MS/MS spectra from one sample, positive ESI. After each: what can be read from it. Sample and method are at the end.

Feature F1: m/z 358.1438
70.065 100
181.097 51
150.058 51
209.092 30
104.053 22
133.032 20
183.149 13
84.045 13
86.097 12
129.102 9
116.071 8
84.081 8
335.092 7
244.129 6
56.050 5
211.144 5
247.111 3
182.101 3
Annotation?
C15H24N3O5S+; most likely C15H23N3O5S as [M+H]+. No structure assigned. Class: Polypeptides. Retention time: 63 s.
Assigned peaks: 56.050 C3H6N+ | 70.065 C4H8N+ | 84.045 C4H6NO+ | 84.081 C5H10N+ | 86.097 C5H12N+ | 104.053 C4H10NS+ | 116.071 C5H10NO2+ | 129.102 C6H13N2O+ | 133.032 C5H9O2S+ | 150.058 C5H12NO2S+ | 181.097 C9H13N2O2+ | 183.149 C10H19N2O+ | 209.092 C10H13N2O3+ | 211.144 C11H19N2O2+ | 244.129 C10H18N3O4+
Candidates, with the chance of each: 0.12 Glu-Pro-Met, CSCCC(NC(=O)C1CCCN1C(=O)C(N)CCC(=O)O)C(=O)O as [M+H-H2O]+ | 0.12 CSCCC(NC(=O)C1CCCN1C(=O)C1CCC(=O)N1)C(=O)O as [M+H]+ (in silico) | 0.76 not listed

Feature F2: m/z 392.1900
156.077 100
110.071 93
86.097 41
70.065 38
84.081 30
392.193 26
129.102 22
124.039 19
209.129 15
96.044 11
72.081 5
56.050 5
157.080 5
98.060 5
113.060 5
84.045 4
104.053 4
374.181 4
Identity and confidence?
Small ions: 156.077 C6H10N3O2+, 129.102 C6H13N2O+, 124.039 C6H6NO2+, 110.071 C5H8N3+, 96.044 C5H6NO+, 86.097 C5H12N+, 84.081 C5H10N+, 72.081 C4H10N+, 70.065 C4H8N+, 56.050 C3H6N+. Often a marker: 110.071 (histidine immonium), 86.097 (leucine or isoleucine immonium), 84.081 (lysine or pipecolate immonium); isomers are possible. Retention time: 69 s.

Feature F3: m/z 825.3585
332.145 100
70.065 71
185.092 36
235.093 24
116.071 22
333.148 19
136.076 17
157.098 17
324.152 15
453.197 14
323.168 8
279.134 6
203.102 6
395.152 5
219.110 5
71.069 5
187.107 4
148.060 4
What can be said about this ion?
C33H54N8NaO15+; most likely C33H54N8O15 as [M+Na]+. No structure assigned. Another ion of the same compound would help confirm this. Retention time: 54 s.
Assigned peaks: 70.065 C4H8N+ | 116.071 C5H10NO2+ | 136.076 C8H10NO+ | 157.098 C7H13N2O2+ | 185.092 C8H13N2O3+ | 187.107 C8H15N2O3+

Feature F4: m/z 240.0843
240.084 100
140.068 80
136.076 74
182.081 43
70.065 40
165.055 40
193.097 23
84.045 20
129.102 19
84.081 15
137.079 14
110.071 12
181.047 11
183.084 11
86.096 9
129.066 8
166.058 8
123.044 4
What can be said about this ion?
Tentatively 2-(butanoylamino)pentanedioic acid, CCCC(=O)NC(CCC(=O)O)C(=O)O or a related isomer (C9H15NO5, [M+Na]+). Class: Carboxylic acids and derivatives. Another ion of the same compound would help confirm this. Retention time: 66 s.
Assigned peaks: 70.065 C4H8N+ | 84.045 C4H6NO+ | 84.081 C5H10N+ | 86.096 C5H12N+ | 123.044 C7H7O2+ | 136.076 C8H10NO+ | 140.068 C5H11NNaO2+ | 165.055 C9H9O3+ | 181.047 C7H10NaO4+ | 182.081 C9H12NO3+ | 240.084 precursor

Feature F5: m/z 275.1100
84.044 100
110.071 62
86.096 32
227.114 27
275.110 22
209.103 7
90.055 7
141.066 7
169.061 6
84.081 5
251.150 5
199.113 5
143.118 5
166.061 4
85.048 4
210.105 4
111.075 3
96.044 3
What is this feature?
Small ions: 169.061 C7H9N2O3+, 143.118 C7H15N2O+, 141.066 C6H9N2O2+, 110.071 C5H8N3+, 90.055 C3H8NO2+, 86.096 C5H12N+, 84.081 C5H10N+, 84.044 C4H6NO+. Often a marker: 110.071 (histidine immonium), 86.096 (leucine or isoleucine immonium), 84.044 (glutamate or glutamine fragment); isomers are possible. Ranked ion formulas (unconfirmed): C8H15N6O5+ 0.23. Retention time: 54 s.

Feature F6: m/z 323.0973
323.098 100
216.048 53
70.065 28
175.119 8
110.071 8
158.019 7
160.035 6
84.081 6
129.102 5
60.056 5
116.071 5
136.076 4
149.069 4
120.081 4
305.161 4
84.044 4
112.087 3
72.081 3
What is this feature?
Small ions: 136.076 C8H10NO+, 120.081 C8H10N+, 116.071 C5H10NO2+, 112.087 C5H10N3+, 110.071 C5H8N3+, 84.081 C5H10N+, 84.044 C4H6NO+, 72.081 C4H10N+, 70.065 C4H8N+. Often a marker: 70.065 (proline immonium); isomers are possible. Retention time: 60 s.

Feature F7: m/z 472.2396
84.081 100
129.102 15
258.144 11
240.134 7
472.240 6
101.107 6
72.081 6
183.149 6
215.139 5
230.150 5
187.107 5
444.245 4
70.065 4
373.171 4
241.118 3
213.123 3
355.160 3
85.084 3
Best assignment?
C20H34N5O8+; most likely C20H33N5O8 as [M+H]+. No structure assigned. This scan alone may not settle the call. Retention time: 57 s.
Assigned peaks: 70.065 C4H8N+ | 72.081 C4H10N+ | 84.081 C5H10N+ | 101.107 C5H13N2+ | 129.102 C6H13N2O+ | 183.149 C10H19N2O+ | 187.107 C8H15N2O3+ | 215.139 C10H19N2O3+ | 230.150 C10H20N3O3+ | 240.134 C11H18N3O3+ | 258.144 C11H20N3O4+ | 444.245 C19H34N5O7+ | 472.240 precursor
Candidates for C20H33N5O8 [M+H]+, with the chance of each: 0.06 CCC(C)C(NC(=O)C(CCC(=O)O)NC(=O)C1CCCN1)C(=O)NC(CC(N)=O)C(=O)O (in silico) | 0.05 CC(C)CC(NC(=O)C(CCC(=O)O)NC(=O)C1CCCN1)C(=O)NC(CC(N)=O)C(=O)O (in silico) | 0.89 not listed

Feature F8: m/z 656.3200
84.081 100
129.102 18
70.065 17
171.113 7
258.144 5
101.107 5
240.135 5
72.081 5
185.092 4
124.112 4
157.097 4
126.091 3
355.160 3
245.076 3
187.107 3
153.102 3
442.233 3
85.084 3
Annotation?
Small ions: 171.113 C8H15N2O2+, 129.102 C6H13N2O+, 101.107 C5H13N2+, 84.081 C5H10N+, 70.065 C4H8N+. Often a marker: 84.081 (lysine or pipecolate immonium), 70.065 (proline immonium); isomers are possible. Retention time: 60 s.

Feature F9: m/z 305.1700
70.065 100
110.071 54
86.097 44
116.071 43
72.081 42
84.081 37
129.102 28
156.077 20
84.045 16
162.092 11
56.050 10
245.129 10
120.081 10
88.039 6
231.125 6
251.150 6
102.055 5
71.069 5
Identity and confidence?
Small ions: 156.077 C6H10N3O2+, 129.102 C6H13N2O+, 120.081 C8H10N+, 116.071 C5H10NO2+, 110.071 C5H8N3+, 102.055 C4H8NO2+, 88.039 C3H6NO2+, 86.097 C5H12N+, 84.081 C5H10N+, 84.045 C4H6NO+, 72.081 C4H10N+, 70.065 C4H8N+, 56.050 C3H6N+. Often a marker: 110.071 (histidine immonium), 86.097 (leucine or isoleucine immonium), 84.081 (lysine or pipecolate immonium); isomers are possible. Retention time: 71 s.

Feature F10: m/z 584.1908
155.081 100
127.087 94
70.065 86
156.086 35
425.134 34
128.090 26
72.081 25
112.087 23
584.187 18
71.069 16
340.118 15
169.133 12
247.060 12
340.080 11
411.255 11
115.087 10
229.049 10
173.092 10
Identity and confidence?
Small ions: 173.092 C7H13N2O3+, 155.081 C7H11N2O2+, 127.087 C6H11N2O+, 115.087 C5H11N2O+, 112.087 C5H10N3+, 72.081 C4H10N+, 70.065 C4H8N+. Often a marker: 70.065 (proline immonium); isomers are possible. Retention time: 59 s.

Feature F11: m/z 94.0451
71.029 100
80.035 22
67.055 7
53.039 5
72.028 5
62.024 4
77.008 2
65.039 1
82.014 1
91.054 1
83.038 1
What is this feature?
No annotation. Retention time: 67 s.

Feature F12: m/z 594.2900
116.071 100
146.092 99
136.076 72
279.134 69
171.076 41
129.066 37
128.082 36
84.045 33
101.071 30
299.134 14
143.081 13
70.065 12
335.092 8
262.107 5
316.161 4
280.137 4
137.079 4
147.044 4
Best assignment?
Small ions: 171.076 C7H11N2O3+, 146.092 C5H12N3O2+, 143.081 C6H11N2O2+, 136.076 C8H10NO+, 129.066 C5H9N2O2+, 128.082 C5H10N3O+, 116.071 C5H10NO2+, 101.071 C4H9N2O+, 84.045 C4H6NO+, 70.065 C4H8N+. Often a marker: 136.076 (tyrosine immonium), 84.045 (glutamate or glutamine fragment); isomers are possible. Retention time: 64 s.

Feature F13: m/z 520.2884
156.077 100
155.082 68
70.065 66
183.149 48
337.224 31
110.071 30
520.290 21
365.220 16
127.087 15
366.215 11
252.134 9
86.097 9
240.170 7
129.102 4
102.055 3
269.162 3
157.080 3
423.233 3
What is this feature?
Small ions: 156.077 C6H10N3O2+, 155.082 C7H11N2O2+, 127.087 C6H11N2O+, 110.071 C5H8N3+, 86.097 C5H12N+, 70.065 C4H8N+. Often a marker: 110.071 (histidine immonium), 70.065 (proline immonium); isomers are possible. Retention time: 64 s.

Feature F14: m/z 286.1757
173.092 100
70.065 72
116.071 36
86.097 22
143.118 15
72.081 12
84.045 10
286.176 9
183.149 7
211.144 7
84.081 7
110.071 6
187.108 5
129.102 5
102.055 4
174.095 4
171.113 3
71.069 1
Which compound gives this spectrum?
Tentatively Ile-Pro-Gly, CCC(C)C(N)C(=O)N1CCCC1C(=O)NCC(=O)O or a related isomer (C13H23N3O4, [M+H]+). Retention time: 71 s.
Assigned peaks: 70.065 C4H8N+ | 72.081 C4H10N+ | 84.045 C4H6NO+ | 84.081 C5H10N+ | 86.097 C5H12N+ | 102.055 C4H8NO2+ | 110.071 C5H8N3+ | 116.071 C5H10NO2+ | 129.102 C6H13N2O+ | 143.118 C7H15N2O+ | 173.092 C7H13N2O3+ | 183.149 C10H19N2O+ | 187.108 C8H15N2O3+ | 211.144 C11H19N2O2+ | 286.176 precursor
Candidates for C13H23N3O4 [M+H]+, with the chance of each: 0.30 Leu-Pro-Gly, CC(C)CC(N)C(=O)N1CCCC1C(=O)NCC(=O)O | 0.10 Ile-Pro-Gly, CCC(C)C(N)C(=O)N1CCCC1C(=O)NCC(=O)O | 0.60 not listed

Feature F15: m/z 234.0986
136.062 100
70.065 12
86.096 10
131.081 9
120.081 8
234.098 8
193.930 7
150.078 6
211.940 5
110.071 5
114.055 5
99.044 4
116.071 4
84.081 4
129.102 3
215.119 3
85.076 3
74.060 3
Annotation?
Best ion formula, uncertain: C10H12N5O2+. Class: Imidazopyrimidines. Retention time: 74 s.
Assigned peaks: 70.065 C4H8N+ | 110.071 C5H8N3+ | 114.055 C5H8NO2+ | 120.081 C8H10N+ | 136.062 C5H6N5+ | 150.078 C6H8N5+ | 234.098 precursor
Candidates, with the chance of each: 0.07 Deoxyadenosine, Nc1ncnc2c1ncn2C1CC(O)C(CO)O1 as [M+H-H2O]+ | 0.03 9-(2-hydroxy-3'-keto-cyclopenten-1-yl)adenine, Nc1ncnc2c1ncn2C1C=CC(O)C1O as [M+H]+ | 0.90 not listed

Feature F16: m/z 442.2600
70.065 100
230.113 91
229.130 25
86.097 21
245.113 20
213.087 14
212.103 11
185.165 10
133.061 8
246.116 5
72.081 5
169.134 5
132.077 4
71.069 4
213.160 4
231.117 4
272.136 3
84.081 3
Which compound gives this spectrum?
Small ions: 86.097 C5H12N+, 72.081 C4H10N+, 70.065 C4H8N+. Often a marker: 86.097 (leucine or isoleucine immonium), 70.065 (proline immonium); isomers are possible. Retention time: 68 s.

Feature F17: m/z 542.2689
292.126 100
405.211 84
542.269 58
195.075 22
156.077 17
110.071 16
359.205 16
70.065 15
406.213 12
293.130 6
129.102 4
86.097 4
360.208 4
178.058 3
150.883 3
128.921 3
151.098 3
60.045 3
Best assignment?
Small ions: 156.077 C6H10N3O2+, 110.071 C5H8N3+, 70.065 C4H8N+. Often a marker: 110.071 (histidine immonium), 70.065 (proline immonium); isomers are possible. Retention time: 71 s.

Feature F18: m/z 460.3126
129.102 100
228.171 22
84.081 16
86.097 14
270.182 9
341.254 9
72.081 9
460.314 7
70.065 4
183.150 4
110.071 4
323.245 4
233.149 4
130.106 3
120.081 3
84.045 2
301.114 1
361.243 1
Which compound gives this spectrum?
C21H42N5O6+; most likely C21H41N5O6 as [M+H]+. No structure assigned. Retention time: 67 s.
Assigned peaks: 70.065 C4H8N+ | 72.081 C4H10N+ | 84.081 C5H10N+ | 86.097 C5H12N+ | 129.102 C6H13N2O+ | 228.171 C11H22N3O2+ | 270.182 C13H24N3O3+ | 341.254 C17H33N4O3+ | 460.314 precursor
Candidates for C21H41N5O6 [M+H]+, with the chance of each: 0.08 CC(C)CC(NC(=O)C(NC(=O)C(N)CCCCN)C(C)C)C(=O)NC(C(=O)O)C(C)O (in silico) | 0.03 CCC(C)C(NC(=O)C(NC(=O)C(N)CCCCN)C(C)C)C(=O)NC(C(=O)O)C(C)O (in silico) | 0.89 not listed

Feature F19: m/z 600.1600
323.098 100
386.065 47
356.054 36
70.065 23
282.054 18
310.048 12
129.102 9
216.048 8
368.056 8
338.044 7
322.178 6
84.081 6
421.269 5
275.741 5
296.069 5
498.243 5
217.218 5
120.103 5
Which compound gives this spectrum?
Small ions: 84.081 C5H10N+, 70.065 C4H8N+. Often a marker: 70.065 (proline immonium); isomers are possible. Retention time: 63 s.

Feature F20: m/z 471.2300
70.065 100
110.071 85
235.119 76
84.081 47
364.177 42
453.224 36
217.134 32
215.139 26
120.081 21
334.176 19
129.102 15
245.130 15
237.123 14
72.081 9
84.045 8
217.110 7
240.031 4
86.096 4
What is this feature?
Small ions: 129.102 C6H13N2O+, 120.081 C8H10N+, 110.071 C5H8N3+, 84.081 C5H10N+, 84.045 C4H6NO+, 72.081 C4H10N+, 70.065 C4H8N+. Often a marker: 120.081 (phenylalanine immonium), 110.071 (histidine immonium), 84.081 (lysine or pipecolate immonium); isomers are possible. Retention time: 75 s.

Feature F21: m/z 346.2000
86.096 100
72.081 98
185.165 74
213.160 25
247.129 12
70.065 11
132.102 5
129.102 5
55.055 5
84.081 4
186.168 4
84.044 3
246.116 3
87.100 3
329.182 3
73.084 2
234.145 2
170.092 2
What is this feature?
Small ions: 132.102 C6H14NO2+, 129.102 C6H13N2O+, 86.096 C5H12N+, 72.081 C4H10N+, 70.065 C4H8N+. Often a marker: 86.096 (leucine or isoleucine immonium); isomers are possible. Retention time: 61 s.

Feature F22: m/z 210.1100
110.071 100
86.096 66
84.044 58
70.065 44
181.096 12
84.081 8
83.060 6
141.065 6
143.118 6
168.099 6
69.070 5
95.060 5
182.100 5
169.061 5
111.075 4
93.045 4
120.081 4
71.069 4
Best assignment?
Small ions: 143.118 C7H15N2O+, 141.065 C6H9N2O2+, 86.096 C5H12N+, 84.081 C5H10N+, 84.044 C4H6NO+, 70.065 C4H8N+, 69.070 C5H9+. Often a marker: 86.096 (leucine or isoleucine immonium), 84.044 (glutamate or glutamine fragment), 70.065 (proline immonium); isomers are possible. Retention time: 56 s.

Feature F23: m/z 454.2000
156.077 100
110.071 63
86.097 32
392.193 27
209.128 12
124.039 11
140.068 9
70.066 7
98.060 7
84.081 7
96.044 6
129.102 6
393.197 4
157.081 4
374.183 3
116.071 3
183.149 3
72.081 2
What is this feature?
Small ions: 156.077 C6H10N3O2+, 129.102 C6H13N2O+, 124.039 C6H6NO2+, 110.071 C5H8N3+, 98.060 C5H8NO+, 96.044 C5H6NO+, 86.097 C5H12N+, 84.081 C5H10N+, 70.066 C4H8N+. Often a marker: 110.071 (histidine immonium), 86.097 (leucine or isoleucine immonium); isomers are possible. Ranked ion formulas (unconfirmed): C21H32N3O6S+ 0.45. Retention time: 69 s.

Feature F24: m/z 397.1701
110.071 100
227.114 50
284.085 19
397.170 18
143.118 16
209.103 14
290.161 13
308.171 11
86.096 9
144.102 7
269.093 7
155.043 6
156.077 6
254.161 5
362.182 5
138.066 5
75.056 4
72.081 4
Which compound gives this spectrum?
C15H26N4NaO7+; most likely C15H26N4O7 as [M+Na]+. No structure assigned. Another ion of the same compound would help confirm this. Retention time: 69 s.
Assigned peaks: 72.081 C4H10N+ | 75.056 C2H7N2O+ | 86.096 C5H12N+ | 110.071 C5H8N3+ | 138.066 C6H8N3O+ | 143.118 C7H15N2O+ | 144.102 C7H14NO2+ | 155.043 C4H8N2NaO3+ | 156.077 C6H10N3O2+ | 209.103 C9H13N4O2+ | 227.114 C9H15N4O3+ | 284.085 C9H15N3NaO6+ | 290.161 C13H24NO6+ | 308.171 C13H26NO7+ | 397.170 precursor

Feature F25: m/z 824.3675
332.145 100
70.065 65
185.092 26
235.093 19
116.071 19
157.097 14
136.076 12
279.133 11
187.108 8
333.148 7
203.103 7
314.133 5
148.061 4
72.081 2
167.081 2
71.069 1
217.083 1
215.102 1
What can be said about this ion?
Small ions: 157.097 C7H13N2O2+, 136.076 C8H10NO+, 116.071 C5H10NO2+, 70.065 C4H8N+. Often a marker: 70.065 (proline immonium); isomers are possible. Retention time: 63 s.

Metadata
Source given for the study: food fermentation metagenome
Instrument: Q Exactive
Preparation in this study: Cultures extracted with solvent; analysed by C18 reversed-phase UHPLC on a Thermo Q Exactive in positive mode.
Method: C18 RP-UHPLC positive, Q Exactive
Data set: cheese cultures - Jan 2018
